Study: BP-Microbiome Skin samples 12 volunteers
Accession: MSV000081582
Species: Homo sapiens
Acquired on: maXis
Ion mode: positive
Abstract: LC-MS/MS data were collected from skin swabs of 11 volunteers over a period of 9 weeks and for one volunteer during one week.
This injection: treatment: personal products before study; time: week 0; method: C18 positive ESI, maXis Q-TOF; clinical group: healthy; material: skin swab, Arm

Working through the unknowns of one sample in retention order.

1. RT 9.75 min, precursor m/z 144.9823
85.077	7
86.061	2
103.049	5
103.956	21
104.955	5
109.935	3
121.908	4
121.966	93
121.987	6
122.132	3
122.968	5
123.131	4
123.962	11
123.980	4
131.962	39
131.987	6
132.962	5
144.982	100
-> Likely inorganic or metal-containing ion. (p = 0.80)

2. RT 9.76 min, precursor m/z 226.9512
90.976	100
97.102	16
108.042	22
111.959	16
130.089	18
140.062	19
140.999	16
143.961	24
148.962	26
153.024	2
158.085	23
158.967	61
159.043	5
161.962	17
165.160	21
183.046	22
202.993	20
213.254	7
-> Reads as salt cluster ion (C3HO4F3Na3+). A better scan would help confirm this. (p = 0.95)

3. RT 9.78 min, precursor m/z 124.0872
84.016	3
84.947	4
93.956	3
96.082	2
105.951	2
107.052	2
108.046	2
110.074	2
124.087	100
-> Ion formula probably C6H10N3+. A better scan would help confirm this.

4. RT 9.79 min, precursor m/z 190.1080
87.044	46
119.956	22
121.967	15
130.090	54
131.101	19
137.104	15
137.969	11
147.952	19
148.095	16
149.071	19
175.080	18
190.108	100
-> The ion is C8H16NO4+. A better scan would help confirm this.

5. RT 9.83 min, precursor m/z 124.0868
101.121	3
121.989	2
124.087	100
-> Ion formula probably C6H10N3+. A better scan would help confirm this.

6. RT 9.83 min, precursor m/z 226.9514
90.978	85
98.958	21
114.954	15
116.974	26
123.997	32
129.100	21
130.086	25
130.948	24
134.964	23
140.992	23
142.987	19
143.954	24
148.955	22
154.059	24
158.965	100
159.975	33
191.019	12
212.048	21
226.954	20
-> Reads as salt cluster ion (C3HO4F3Na3+). A better scan would help confirm this. (p = 0.95)

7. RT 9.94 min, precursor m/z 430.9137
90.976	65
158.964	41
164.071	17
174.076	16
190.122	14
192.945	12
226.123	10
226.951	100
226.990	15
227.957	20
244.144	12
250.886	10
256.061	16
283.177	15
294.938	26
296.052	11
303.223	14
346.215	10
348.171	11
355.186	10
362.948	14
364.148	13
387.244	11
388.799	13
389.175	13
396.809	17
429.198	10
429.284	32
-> Likely inorganic or metal-containing ion. A better scan would help confirm this. (p = 0.78)
